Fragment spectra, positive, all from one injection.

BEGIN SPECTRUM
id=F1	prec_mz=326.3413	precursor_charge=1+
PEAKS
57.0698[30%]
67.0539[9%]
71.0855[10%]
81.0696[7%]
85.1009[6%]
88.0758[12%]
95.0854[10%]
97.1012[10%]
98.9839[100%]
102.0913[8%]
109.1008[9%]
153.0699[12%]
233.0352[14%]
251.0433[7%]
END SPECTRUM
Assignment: Ion formula C21H44NO+; adduct and structure open. This scan alone may not settle the call. Much of the strong signal is not assigned to this ion. Eluted at 21.4 min.

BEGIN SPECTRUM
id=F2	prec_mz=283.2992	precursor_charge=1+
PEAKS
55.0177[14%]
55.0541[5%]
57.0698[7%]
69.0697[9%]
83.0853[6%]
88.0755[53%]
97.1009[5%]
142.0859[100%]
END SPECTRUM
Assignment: Fragments with one fitting formula: 83.0853 C6H11+, 69.0697 C5H9+, 57.0698 C4H9+, 55.0541 C4H7+, 55.0177 C3H3O+. Eluted at 21.4 min.

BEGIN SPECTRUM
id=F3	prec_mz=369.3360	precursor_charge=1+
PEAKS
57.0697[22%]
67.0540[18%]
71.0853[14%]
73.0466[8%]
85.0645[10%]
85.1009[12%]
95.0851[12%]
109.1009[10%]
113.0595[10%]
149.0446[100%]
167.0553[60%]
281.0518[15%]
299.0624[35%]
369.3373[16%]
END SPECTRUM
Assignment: Fragments with one fitting formula: 113.0595 C6H9O2+, 109.1009 C8H13+, 95.0851 C7H11+, 85.1009 C6H13+, 85.0645 C5H9O+, 71.0853 C5H11+, 67.0540 C5H7+, 57.0697 C4H9+. Eluted at 21.4 min.

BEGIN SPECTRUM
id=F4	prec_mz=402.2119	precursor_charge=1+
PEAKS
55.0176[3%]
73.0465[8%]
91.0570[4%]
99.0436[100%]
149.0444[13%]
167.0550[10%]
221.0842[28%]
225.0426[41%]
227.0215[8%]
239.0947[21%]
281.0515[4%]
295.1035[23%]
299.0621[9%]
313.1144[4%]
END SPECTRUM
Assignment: Reads as siloxane background ion. Estimated probability 0.95. Eluted at 21.4 min.

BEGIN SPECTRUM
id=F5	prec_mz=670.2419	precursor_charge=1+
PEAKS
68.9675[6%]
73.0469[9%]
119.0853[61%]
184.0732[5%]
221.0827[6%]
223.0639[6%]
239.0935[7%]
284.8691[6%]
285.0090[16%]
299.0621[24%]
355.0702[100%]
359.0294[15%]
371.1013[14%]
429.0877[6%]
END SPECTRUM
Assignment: Reads as siloxane background ion. Estimated probability 0.95. Eluted at 21.4 min.

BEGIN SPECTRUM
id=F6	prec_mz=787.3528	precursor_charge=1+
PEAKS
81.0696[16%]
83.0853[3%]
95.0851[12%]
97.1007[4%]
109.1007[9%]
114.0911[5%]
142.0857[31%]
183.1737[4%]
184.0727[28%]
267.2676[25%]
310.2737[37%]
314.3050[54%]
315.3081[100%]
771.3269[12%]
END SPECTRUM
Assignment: Fragments with one fitting formula: 142.0857 C7H12NO2+, 114.0911 C6H12NO+, 109.1007 C8H13+, 95.0851 C7H11+, 81.0696 C6H9+. Eluted at 21.5 min.

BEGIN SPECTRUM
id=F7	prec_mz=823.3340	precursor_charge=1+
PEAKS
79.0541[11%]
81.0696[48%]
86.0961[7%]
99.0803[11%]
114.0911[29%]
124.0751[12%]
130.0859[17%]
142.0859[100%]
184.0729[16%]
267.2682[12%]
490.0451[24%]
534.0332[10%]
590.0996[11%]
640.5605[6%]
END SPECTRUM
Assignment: Fragments with one fitting formula: 142.0859 C7H12NO2+, 130.0859 C6H12NO2+, 124.0751 C7H10NO+, 114.0911 C6H12NO+, 99.0803 C6H11O+, 86.0961 C5H12N+, 81.0696 C6H9+, 79.0541 C6H7+. Eluted at 21.5 min.

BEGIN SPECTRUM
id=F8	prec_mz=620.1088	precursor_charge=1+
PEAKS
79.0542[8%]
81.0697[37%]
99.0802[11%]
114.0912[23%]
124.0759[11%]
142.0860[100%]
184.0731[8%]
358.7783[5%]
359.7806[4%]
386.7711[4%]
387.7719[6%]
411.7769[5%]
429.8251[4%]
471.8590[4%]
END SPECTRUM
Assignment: Ranked ion formulas (unconfirmed): C23H26NO19+ (score 0.57, explains 60%). If C23H26NO19+: peaks explained: 142.0860 C7H12NO2+, 124.0759 C7H10NO+, 114.0912 C6H12NO+, 99.0802 C6H11O+, 81.0697 C6H9+, 79.0542 C6H7+. Eluted at 21.5 min.

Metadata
Organism or sample type: Homo sapiens
MS platform: Orbitrap Eclipse
Material: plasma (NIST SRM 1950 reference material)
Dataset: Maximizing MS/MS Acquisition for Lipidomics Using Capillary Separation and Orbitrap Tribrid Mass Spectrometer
